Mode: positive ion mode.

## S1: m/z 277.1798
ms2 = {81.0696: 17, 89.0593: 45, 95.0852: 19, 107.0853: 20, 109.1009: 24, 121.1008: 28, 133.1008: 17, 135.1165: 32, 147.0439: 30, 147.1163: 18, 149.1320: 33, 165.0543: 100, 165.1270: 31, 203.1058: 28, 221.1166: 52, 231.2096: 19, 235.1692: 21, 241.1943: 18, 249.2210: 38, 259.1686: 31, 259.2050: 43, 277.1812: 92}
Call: C17H25O3+; most likely C17H24O3 as [M+H]+. No structure assigned. Estimated probability 0.84. Retention time: 9.0 min.
Peak assignments: 81.0696 C6H9+ | 95.0852 C7H11+ | 107.0853 C8H11+ | 109.1009 C8H13+ | 121.1008 C9H13+ | 133.1008 C10H13+ | 135.1165 C10H15+ | 147.0439 C9H7O2+ | 147.1163 C11H15+ | 149.1320 C11H17+ | 165.0543 C9H9O3+ | 165.1270 C11H17O+ | 203.1058 C13H15O2+ | 221.1166 C13H17O3+ | 235.1692 C15H23O2+ | 259.1686 C17H23O2+ | 277.1812 C17H25O3+ precursor

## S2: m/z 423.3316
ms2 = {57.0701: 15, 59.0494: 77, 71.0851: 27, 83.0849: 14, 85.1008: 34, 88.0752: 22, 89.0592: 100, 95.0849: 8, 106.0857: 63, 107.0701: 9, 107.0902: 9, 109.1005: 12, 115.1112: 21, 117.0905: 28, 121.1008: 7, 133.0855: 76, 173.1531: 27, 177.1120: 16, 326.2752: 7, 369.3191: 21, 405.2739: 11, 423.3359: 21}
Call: C22H47O7+; most likely C22H46O7 as [M+H]+. No structure assigned. Estimated probability 0.80. Retention time: 9.2 min.
Possible structures for C22H46O7 [M+H]+ (probability): CCCCCCCCCCOCCOCCOCCOCCOCCOCCO (0.29) | CCCCCCOCCOCCOCCOCCOCCOCCOCCCC (0.06) | something else (0.65)
Peak assignments: 57.0701 C4H9+ | 59.0494 C3H7O+ | 71.0851 C5H11+ | 83.0849 C6H11+ | 85.1008 C6H13+ | 89.0592 C4H9O2+ | 95.0849 C7H11+ | 107.0701 C4H11O3+ | 109.1005 C8H13+ | 115.1112 C7H15O+ | 117.0905 C6H13O2+ | 121.1008 C9H13+ | 133.0855 C6H13O3+ | 173.1531 C10H21O2+ | 177.1120 C8H17O4+

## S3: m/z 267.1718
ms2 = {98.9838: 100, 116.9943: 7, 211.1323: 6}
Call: C12H28O4P+; most likely C12H27O4P as [M+H]+. No structure assigned. Class: Organic phosphoric acids and derivatives. Estimated probability 0.78. Retention time: 9.2 min.
Possible structures for C12H27O4P [M+H]+ (probability): Tributyl phosphate, CCCCOP(=O)(OCCCC)OCCCC (0.31) | Triisobutyl phosphate, CC(C)COP(=O)(OCC(C)C)OCC(C)C (0.06) | something else (0.63)
Peak assignments: 98.9838 H4O4P+

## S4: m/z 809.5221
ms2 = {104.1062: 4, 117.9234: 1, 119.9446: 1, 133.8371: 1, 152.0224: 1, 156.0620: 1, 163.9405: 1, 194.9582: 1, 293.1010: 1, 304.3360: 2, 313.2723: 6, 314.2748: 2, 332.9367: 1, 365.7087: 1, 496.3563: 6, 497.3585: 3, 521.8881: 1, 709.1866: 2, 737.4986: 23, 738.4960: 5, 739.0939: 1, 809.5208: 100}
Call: C39H78NaO15+; most likely C39H78O15 as [M+Na]+. No structure assigned. Another ion of the same compound would help confirm this. Estimated probability 0.70. Retention time: 9.3 min.
Peak assignments: 293.1010 C15H17O6+ | 313.2723 C19H37O3+ | 737.4986 C36H74NaO13+ | 809.5208 C39H78NaO15+ precursor

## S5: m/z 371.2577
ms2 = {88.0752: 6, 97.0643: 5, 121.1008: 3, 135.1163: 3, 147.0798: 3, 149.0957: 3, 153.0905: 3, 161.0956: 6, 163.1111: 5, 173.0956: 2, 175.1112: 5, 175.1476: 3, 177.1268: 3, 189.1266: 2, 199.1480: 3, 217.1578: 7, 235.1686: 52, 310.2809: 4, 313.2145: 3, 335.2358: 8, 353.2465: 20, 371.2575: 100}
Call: Likely 3-oxochola-4,6-dien-24-oate, CC(CCC(=O)O)C1CCC2C3C=CC4=CC(=O)CCC4(C)C3CCC12C (C24H34O3, [M+H]+). Class: Steroids and steroid derivatives. Estimated probability 0.83. Retention time: 9.3 min.
Possible structures for C24H34O3 [M+H]+ (probability): 3-oxochola-4,6-dien-24-oate, CC(CCC(=O)O)C1CCC2C3C=CC4=CC(=O)CCC4(C)C3CCC12C (0.83) | C=CCC1CC2=CC(=O)CCC2(C)C2CCC3(C)C(CC(=O)O)CCC3C12 (0.03) | something else (0.14)
Peak assignments: 97.0643 C6H9O+ | 121.1008 C9H13+ | 135.1163 C10H15+ | 147.0798 C10H11O+ | 149.0957 C10H13O+ | 153.0905 C9H13O2+ | 161.0956 C11H13O+ | 163.1111 C11H15O+ | 173.0956 C12H13O+ | 175.1112 C12H15O+ | 175.1476 C13H19+ | 177.1268 C12H17O+ | 189.1266 C13H17O+ | 199.1480 C15H19+ | 217.1578 C15H21O+ | 235.1686 C15H23O2+ | 313.2145 C21H29O2+ | 335.2358 C24H31O+ | 353.2465 C24H33O2+ | 371.2575 C24H35O3+ precursor

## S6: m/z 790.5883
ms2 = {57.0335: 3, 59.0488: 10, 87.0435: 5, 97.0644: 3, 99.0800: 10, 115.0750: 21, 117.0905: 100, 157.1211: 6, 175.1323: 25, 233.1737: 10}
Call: Likely CC(O)COC(C)COC(C)COC(C)COC(C)COC(C)COC(C)COC(C)COC(C)COC(C)COC(C)COC(C)COC(C)CO (C39H80O14, [M+NH4]+). Class: Organooxygen compounds. Estimated probability 0.74. Retention time: 9.3 min.
Possible structures for C39H80O14 [M+NH4]+ (probability): CC(O)COC(C)COC(C)COC(C)COC(C)COC(C)COC(C)COC(C)COC(C)COC(C)COC(C)COC(C)COC(C)CO (0.74) | something else (0.26)
Peak assignments: 59.0488 C3H7O+ | 87.0435 C4H7O2+ | 99.0800 C6H11O+ | 115.0750 C6H11O2+ | 117.0905 C6H13O2+ | 157.1211 C9H17O2+ | 175.1323 C9H19O3+ | 233.1737 C12H25O4+

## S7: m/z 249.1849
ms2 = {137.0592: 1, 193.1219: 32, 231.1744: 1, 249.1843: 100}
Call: Likely 3',5'-Bis(tert-butyl)-4'-hydroxyacetophenone, CC(=O)c1cc(C(C)(C)C)c(O)c(C(C)(C)C)c1 (C16H24O2, [M+H]+). Estimated probability 0.74. Retention time: 9.4 min.
Possible structures for C16H24O2 [M+H]+ (probability): 3',5'-Bis(tert-butyl)-4'-hydroxyacetophenone, CC(=O)c1cc(C(C)(C)C)c(O)c(C(C)(C)C)c1 (0.74) | 1-(3,5-ditert-butyl-2-hydroxyphenyl)ethanone, CC(=O)c1cc(C(C)(C)C)cc(C(C)(C)C)c1O (0.03) | 7-tert-butyl-2,2,8-trimethyl-3,4-dihydrochromen-6-ol, Cc1c2c(cc(O)c1C(C)(C)C)CCC(C)(C)O2 (0.03) | something else (0.20)
Peak assignments: 193.1219 C12H17O2+ (*c1cc(C(C)=O)cc(C(C)(C)C)c1O) | 249.1843 C16H25O2+ precursor

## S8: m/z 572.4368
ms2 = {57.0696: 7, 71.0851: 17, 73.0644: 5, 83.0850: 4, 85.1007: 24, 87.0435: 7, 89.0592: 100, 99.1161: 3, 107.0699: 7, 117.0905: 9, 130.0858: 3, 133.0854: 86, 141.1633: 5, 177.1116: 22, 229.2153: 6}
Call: Tentatively CCCCCCCCCCOCCOCCOCCOCCOCCOCCOCCOCCOCCO or a related isomer (C28H58O10, [M+NH4]+). Class: Organooxygen compounds. Estimated probability 0.54. Retention time: 9.4 min.
Possible structures for C28H58O10 [M+NH4]+ (probability): CCCCCCCCCCOCCOCCOCCOCCOCCOCCOCCOCCOCCO (0.54) | CC(C)CCCCCCCOCCOCCOCCOCCOCCOCCOCCOCCOCCO (0.04) | something else (0.42)
Peak assignments: 57.0696 C4H9+ | 71.0851 C5H11+ | 73.0644 C4H9O+ | 83.0850 C6H11+ | 85.1007 C6H13+ | 87.0435 C4H7O2+ | 89.0592 C4H9O2+ | 107.0699 C4H11O3+ | 117.0905 C6H13O2+ | 133.0854 C6H13O3+ | 141.1633 C10H21+ | 177.1116 C8H17O4+ | 229.2153 C14H29O2+

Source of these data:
Source given for the study: environmental samples
Mass spectrometer: LTQ Orbitrap Elite
Preparation in this study: Water extracted by PPL solid-phase extraction; aerosol collected on quartz fiber filters and extracted; LC-MS/MS in positive mode on LTQ Orbitrap Elite.
Latitude and longitude as deposited: 32.54 N, 117.13 W
Setting: surf zone
Material: seawater or river water
Method: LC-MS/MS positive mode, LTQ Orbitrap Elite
Extract: PPL solid-phase extraction
Site: Border Field
Study: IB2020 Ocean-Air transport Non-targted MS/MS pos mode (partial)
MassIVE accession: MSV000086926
